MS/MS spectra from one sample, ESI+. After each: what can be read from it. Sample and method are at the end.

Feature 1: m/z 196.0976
96.046; 100.0 "C5H6NO+ (C5H8O2 lost)"
101.060; 13.0 "C5H9O2+ (C5H5NO lost)"
109.054; 7.3
133.076; 18.2
134.061; 10.8 "C8H8NO+ (C2H6O2 lost)"
148.075; 12.8 "C9H10NO+ (CH4O2 lost)"
149.082; 8.1
152.072; 9.6 "C8H10NO2+ (C2H4O lost)"
194.117; 9.4
196.096; 29.9 "C10H14NO3+ (precursor)"
Result: Likely formula C10H13NO3 ([M+H]+, ion C10H14NO3+). This scan alone may not settle the call. (p = 0.80). Elutes at 23 s.

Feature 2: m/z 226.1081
108.046; 100.0 "C6H6NO+ (C5H10O3 lost)"
109.051; 11.4
126.053; 15.3
136.077; 14.6 "C8H10NO+ (C3H6O3 lost)"
140.033; 12.5
162.088; 11.6
178.088; 9.9
208.095; 9.6 "C11H14NO3+ (H2O lost)"
224.126; 8.2
226.107; 18.8 "C11H16NO4+ (precursor)"
Result: Best ion formula, uncertain: C11H16NO4+. (p = 0.55). Elutes at 24 s.

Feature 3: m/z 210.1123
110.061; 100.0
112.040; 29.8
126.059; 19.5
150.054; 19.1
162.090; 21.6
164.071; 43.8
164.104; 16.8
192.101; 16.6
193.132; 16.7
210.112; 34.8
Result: Likely formula C11H15NO3 ([M+H]+, ion C11H16NO3+). Elutes at 28 s.

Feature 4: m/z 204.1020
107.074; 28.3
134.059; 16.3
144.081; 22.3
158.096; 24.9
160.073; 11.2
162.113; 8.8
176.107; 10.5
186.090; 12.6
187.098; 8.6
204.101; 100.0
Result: Composition C12H14NO2+; not identified further. Elutes at 29 s.

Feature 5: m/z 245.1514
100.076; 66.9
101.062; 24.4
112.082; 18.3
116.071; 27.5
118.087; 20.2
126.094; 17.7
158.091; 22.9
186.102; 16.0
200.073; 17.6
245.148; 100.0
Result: By mass alone: 118.087 C5H12NO2+, 116.071 C5H10NO2+, 100.076 C5H10NO+. No formula scored well. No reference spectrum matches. Elutes at 30 s.

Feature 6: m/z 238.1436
101.063; 14.6
120.082; 88.4 "C8H10N+ (C5H10O3 lost)"
121.083; 13.3
122.061; 18.3 "C7H8NO+ (C6H12O2 lost)"
123.069; 14.9
137.107; 35.2
138.091; 100.0 "C8H12NO+ (C5H8O2 lost)"
146.092; 14.5
192.098; 16.5
238.143; 95.5 "C13H20NO3+ (precursor)"
Result: Likely formula C13H19NO3 ([M+H]+, ion C13H20NO3+). (p = 0.74). Elutes at 32 s.
Ranked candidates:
  0.14 3-tigloyloxy-6-(2'-hydroxy)-tropane, CC=C(C)C(=O)OC1CC2C(O)C(O)C(C1)N2C as [M+H-H2O]+
  0.05 7-Angelylretronecine, CC=C(C)C(=O)OC1CCN2CC=C(CO)C12 as [M+H]+
  0.03 CC=C(C)C(=O)OCC1=CCN2CCC(O)C12 as [M+H]+
  0.78 none of these

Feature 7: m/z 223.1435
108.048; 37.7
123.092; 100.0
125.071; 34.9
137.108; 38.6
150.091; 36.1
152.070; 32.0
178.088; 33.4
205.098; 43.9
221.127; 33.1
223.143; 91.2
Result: Best ion formula, uncertain: C12H19N2O2+. Elutes at 32 s.

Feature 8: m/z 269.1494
109.076; 27.4 "C6H9N2+ (C7H12O4 lost)"
123.091; 30.4 "C7H11N2+ (C6H10O4 lost)"
137.046; 24.1 "C7H7NO2+•"
168.066; 45.4 "C8H10NO3+ (C5H11NO lost)"
169.096; 55.3 "C8H13N2O2+ (C5H8O2 lost)"
179.155; 38.5 "C11H19N2+ (C2H2O4 lost)"
181.094; 18.9
207.114; 25.5 "C11H15N2O2+ (C2H6O2 lost)"
267.171; 23.5
269.149; 100.0 "C13H21N2O4+ (precursor)"
Result: Likely formula C13H20N2O4 ([M+H]+, ion C13H21N2O4+). This scan alone may not settle the call. (p = 0.74). Elutes at 34 s.

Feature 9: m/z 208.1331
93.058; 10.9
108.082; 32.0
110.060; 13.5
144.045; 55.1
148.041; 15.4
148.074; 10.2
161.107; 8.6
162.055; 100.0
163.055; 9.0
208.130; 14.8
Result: Composition C12H18NO2+; not identified further. Much of the strong signal is not assigned to this ion. Elutes at 38 s.

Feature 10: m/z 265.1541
120.081; 11.5 "C8H10N+ (C6H11NO3 lost)"
121.084; 9.2
122.081; 9.1 "C4H12NO3+ (C10H9N lost)"
123.091; 15.6 "C7H11N2+ (C7H10O3 lost)"
136.074; 11.5
148.075; 10.6 "C9H10NO+ (C5H11NO2 lost)"
165.102; 97.9 "C9H13N2O+ (C5H8O2 lost)"
166.087; 31.6 "C9H12NO2+ (C5H9NO lost)"
263.138; 8.8
265.154; 100.0 "C14H21N2O3+ (precursor)"
Result: Best ion formula, uncertain: C14H21N2O3+. (p = 0.66). Elutes at 38 s.

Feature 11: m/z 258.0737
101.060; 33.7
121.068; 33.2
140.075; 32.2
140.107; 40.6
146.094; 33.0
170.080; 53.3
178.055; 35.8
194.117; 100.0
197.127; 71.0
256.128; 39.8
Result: By mass alone: 101.060 C5H9O2+. No formula scored well. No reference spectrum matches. Elutes at 39 s.

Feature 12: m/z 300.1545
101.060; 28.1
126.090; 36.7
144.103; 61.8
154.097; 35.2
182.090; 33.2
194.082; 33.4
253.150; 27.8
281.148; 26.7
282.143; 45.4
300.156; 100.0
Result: Mass differences fit C6H10O4 to 154.097. By mass alone: 144.103 C7H14NO2+. No formula scored well. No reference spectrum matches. Elutes at 40 s.

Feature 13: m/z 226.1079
126.056; 100.0 "C6H8NO2+ (C5H8O2 lost)"
127.040; 33.8 "C6H7O3+ (C5H9NO lost)"
136.075; 11.9 "C8H10NO+ (C3H6O3 lost)"
140.069; 7.2 "C7H10NO2+ (C4H6O2 lost)"
150.092; 8.5 "C9H12NO+ (C2H4O3 lost)"
164.072; 6.0
166.086; 5.7 "C9H12NO2+ (C2H4O2 lost)"
196.097; 8.1 "C10H14NO3+ (CH2O lost)"
208.098; 16.1 "C11H14NO3+ (H2O lost)"
226.107; 60.1 "C11H16NO4+ (precursor)"
Result: Likely formula C11H15NO4 ([M+H]+, ion C11H16NO4+). (p = 0.85). Elutes at 41 s.

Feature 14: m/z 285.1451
138.056; 16.1 "C7H8NO2+ (C6H13NO3 lost)"
149.072; 13.2 "C8H9N2O+ (C5H12O4 lost)"
195.111; 13.3
197.091; 100.0 "C9H13N2O3+ (C4H8O2 lost)"
226.131; 21.9 "C11H18N2O3+•"
239.101; 13.4 "C11H15N2O4+ (C2H6O lost)"
241.081; 61.1 "C10H13N2O5+ (C3H8 lost)"
270.120; 17.0 "C12H18N2O5+•"
283.165; 22.6
285.144; 41.3 "C13H21N2O5+ (precursor)"
Result: Best ion formula, uncertain: C13H21N2O5+. (p = 0.68). Elutes at 41 s.
Ranked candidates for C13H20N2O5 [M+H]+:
  0.14 Palythene, CC=CNC1=C(OC)C(=NCC(=O)O)CC(O)(CO)C1
  0.86 none of these

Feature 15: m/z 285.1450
178.099; 15.8 "C11H14O2+•"
183.112; 36.6 "C9H15N2O2+ (C4H6O3 lost)"
195.113; 17.6 "C10H15N2O2+ (C3H6O3 lost)"
197.091; 100.0 "C9H13N2O3+ (C4H8O2 lost)"
226.130; 27.4 "C11H18N2O3+•"
241.081; 51.8 "C10H13N2O5+ (C3H8 lost)"
266.184; 19.9
270.117; 25.8
283.163; 46.4
285.146; 48.4 "C13H21N2O5+ (precursor)"
Result: Best ion formula, uncertain: C13H21N2O5+. (p = 0.61). Elutes at 43 s.

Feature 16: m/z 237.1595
120.081; 20.0 "C8H10N+ (C5H11NO2 lost)"
122.061; 25.1 "C7H8NO+ (C6H13NO lost)"
122.083; 32.3 "C7H10N2+•"
137.107; 100.0 "C8H13N2+ (C5H8O2 lost)"
150.059; 19.6
179.115; 19.6
192.066; 30.0
192.102; 64.4 "C11H14NO2+ (C2H7N lost)"
218.093; 30.2
237.157; 28.0 "C13H21N2O2+ (precursor)"
Result: Best ion formula, uncertain: C13H21N2O2+. (p = 0.59). Elutes at 44 s.

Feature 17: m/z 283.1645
123.090; 16.7
134.095; 18.1
149.072; 16.6 "C8H9N2O+ (C6H14O3 lost)"
181.098; 19.2 "C9H13N2O2+ (C5H10O2 lost)"
183.112; 57.0 "C9H15N2O2+ (C5H8O2 lost)"
196.100; 25.1 "C13H12N2+•"
197.092; 33.9 "C9H13N2O3+ (C5H10O lost)"
213.124; 18.0 "C10H17N2O3+ (C4H6O lost)"
241.080; 39.0
283.164; 100.0 "C14H23N2O4+ (precursor)"
Result: Best ion formula, uncertain: C14H23N2O4+. Another ion of the same compound would help confirm this. (p = 0.64). Elutes at 45 s.

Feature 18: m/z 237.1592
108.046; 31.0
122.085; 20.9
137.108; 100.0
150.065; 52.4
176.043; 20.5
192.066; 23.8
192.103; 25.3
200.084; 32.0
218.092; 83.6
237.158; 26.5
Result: Best ion formula, uncertain: C13H21N2O2+. This scan alone may not settle the call. Much of the strong signal is not assigned to this ion. Elutes at 45 s.

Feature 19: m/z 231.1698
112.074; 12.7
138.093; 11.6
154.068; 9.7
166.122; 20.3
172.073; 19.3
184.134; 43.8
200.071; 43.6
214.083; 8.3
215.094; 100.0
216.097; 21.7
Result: Best ion formula, uncertain: C11H23N2O3+. The call may need more than this one scan. Much of the strong signal is not assigned to this ion. Elutes at 46 s.

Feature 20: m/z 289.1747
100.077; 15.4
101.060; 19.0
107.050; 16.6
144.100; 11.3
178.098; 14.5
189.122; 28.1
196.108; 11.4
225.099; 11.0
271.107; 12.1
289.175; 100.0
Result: By mass alone: 100.077 C5H10NO+. Formula candidates: C13H25N2O5+ (59% of fragment height). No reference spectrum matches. Elutes at 46 s.

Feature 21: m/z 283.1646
123.093; 21.6 "C7H11N2+ (C7H12O4 lost)"
135.094; 20.6
165.054; 24.2 "C9H9O3+ (C5H14N2O lost)"
183.113; 54.3 "C9H15N2O2+ (C5H8O2 lost)"
195.112; 19.4 "C10H15N2O2+ (C4H8O2 lost)"
197.090; 28.7
197.128; 23.1 "C10H17N2O2+ (C4H6O2 lost)"
241.080; 39.6
281.180; 18.8
283.165; 100.0 "C14H23N2O4+ (precursor)"
Result: Best ion formula, uncertain: C14H23N2O4+. Another ion of the same compound would help confirm this. (p = 0.70). Elutes at 48 s.

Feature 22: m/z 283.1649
123.091; 17.9 "C7H11N2+ (C7H12O4 lost)"
165.054; 35.4 "C9H9O3+ (C5H14N2O lost)"
182.083; 19.9 "C12H10N2+•"
183.113; 58.5 "C9H15N2O2+ (C5H8O2 lost)"
193.170; 21.1 "C12H21N2+ (C2H2O4 lost)"
197.089; 33.2
213.124; 20.0 "C10H17N2O3+ (C4H6O lost)"
222.123; 17.6 "C13H18O3+•"
241.081; 27.1
283.164; 100.0 "C14H23N2O4+ (precursor)"
Result: Best ion formula, uncertain: C14H23N2O4+. Another ion of the same compound would help confirm this. (p = 0.68). Elutes at 49 s.

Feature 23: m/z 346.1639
167.081; 16.0
183.114; 22.1
185.084; 23.2 "C12H11NO+•"
186.092; 29.0 "C12H12NO+ (C7H12O4 lost)"
246.112; 45.1 "C14H16NO3+ (C5H8O2 lost)"
284.127; 48.7 "C17H18NO3+ (C2H6O2 lost)"
285.134; 67.1 "C17H19NO3+•"
286.141; 26.9
344.154; 15.9
346.163; 100.0 "C19H24NO5+ (precursor)"
Result: Best ion formula, uncertain: C19H24NO5+. (p = 0.59). Elutes at 51 s.
Ranked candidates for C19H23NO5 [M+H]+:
  0.10 COC(=O)C12CCC(=O)c3ccc(C)c(c31)N(C(=O)OC(C)(C)C)C2
  0.07 COC(=O)C12CCC(=O)c3c(C)ccc(c31)N(C(=O)OC(C)(C)C)C2
  0.83 none of these

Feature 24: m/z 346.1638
167.079; 30.1
183.111; 17.6
185.083; 23.4 "C12H11NO+•"
186.088; 23.8
246.111; 27.9 "C14H16NO3+ (C5H8O2 lost)"
284.128; 30.1 "C17H18NO3+ (C2H6O2 lost)"
285.134; 88.0 "C17H19NO3+•"
286.138; 22.5
344.184; 29.6
346.163; 100.0 "C19H24NO5+ (precursor)"
Result: Best ion formula, uncertain: C19H24NO5+. This scan alone may not settle the call. (p = 0.84). Elutes at 54 s.

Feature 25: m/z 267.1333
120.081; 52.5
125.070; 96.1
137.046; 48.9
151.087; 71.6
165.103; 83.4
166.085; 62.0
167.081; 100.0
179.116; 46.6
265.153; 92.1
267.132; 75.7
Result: Best ion formula, uncertain: C13H19N2O4+. Elutes at 54 s.

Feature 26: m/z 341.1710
123.055; 24.8 "C6H7N2O+"
138.093; 13.0
164.074; 13.2
196.105; 13.9
200.103; 16.2
223.106; 100.0 "C11H15N2O3+ (C5H10O3 lost)"
226.108; 19.1 "C11H16NO4+ (C5H9NO2 lost)"
241.117; 96.3 "C11H17N2O4+ (C5H8O2 lost)"
242.121; 12.8
341.170; 67.2
Result: Likely formula C16H24N2O6 ([M+H]+, ion C16H25N2O6+). This scan alone may not settle the call. (p = 0.79). Elutes at 54 s.

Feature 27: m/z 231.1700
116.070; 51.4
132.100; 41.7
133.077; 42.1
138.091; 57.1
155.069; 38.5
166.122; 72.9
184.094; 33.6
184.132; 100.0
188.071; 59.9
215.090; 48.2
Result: By mass alone: 116.070 C5H10NO2+. No formula scored well. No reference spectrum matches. Elutes at 55 s.

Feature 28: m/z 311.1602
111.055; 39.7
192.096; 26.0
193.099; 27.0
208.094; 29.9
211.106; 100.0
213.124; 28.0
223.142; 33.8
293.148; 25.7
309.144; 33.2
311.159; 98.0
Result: Best ion formula, uncertain: C15H23N2O5+. This scan alone may not settle the call. Elutes at 56 s.

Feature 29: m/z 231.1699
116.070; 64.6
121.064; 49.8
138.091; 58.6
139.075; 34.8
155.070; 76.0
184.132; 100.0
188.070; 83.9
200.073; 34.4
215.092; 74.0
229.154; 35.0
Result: By mass alone: 116.070 C5H10NO2+. No formula scored well. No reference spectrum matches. Elutes at 57 s.

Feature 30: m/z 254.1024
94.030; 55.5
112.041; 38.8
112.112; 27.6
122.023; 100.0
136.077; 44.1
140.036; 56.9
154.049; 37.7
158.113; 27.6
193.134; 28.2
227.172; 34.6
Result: Likely formula C12H15NO5 ([M+H]+, ion C12H16NO5+). Elutes at 58 s.

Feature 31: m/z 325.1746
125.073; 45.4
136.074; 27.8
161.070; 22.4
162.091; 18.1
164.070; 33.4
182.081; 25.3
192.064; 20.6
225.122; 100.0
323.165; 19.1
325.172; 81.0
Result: No formula scored well. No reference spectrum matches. Elutes at 59 s.

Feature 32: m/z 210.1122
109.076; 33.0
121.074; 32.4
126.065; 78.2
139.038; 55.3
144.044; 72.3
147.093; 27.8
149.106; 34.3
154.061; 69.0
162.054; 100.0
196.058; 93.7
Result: Likely formula C11H15NO3 ([M+H]+, ion C11H16NO3+). Elutes at 60 s.

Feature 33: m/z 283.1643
101.060; 8.9 "C5H9O2+ (C9H14N2O2 lost)"
123.091; 5.5 "C7H11N2+ (C7H12O4 lost)"
140.110; 4.5
165.055; 35.9 "C9H9O3+ (C5H14N2O lost)"
182.080; 4.8
183.112; 55.1 "C9H15N2O2+ (C5H8O2 lost)"
197.093; 4.8 "C9H13N2O3+ (C5H10O lost)"
237.119; 4.7
281.147; 6.1
283.165; 100.0 "C14H23N2O4+ (precursor)"
Result: Best ion formula, uncertain: C14H23N2O4+. (p = 0.57). Elutes at 60 s.

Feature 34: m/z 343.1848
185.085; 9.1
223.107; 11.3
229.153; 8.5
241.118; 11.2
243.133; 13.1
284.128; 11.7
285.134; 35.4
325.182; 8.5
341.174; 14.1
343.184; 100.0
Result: No formula scored well. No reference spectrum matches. Elutes at 61 s.

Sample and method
Source: Homo sapiens
Mass spectrometer: maXis
Run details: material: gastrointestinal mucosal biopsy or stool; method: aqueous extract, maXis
Data set: Human dataset
Repository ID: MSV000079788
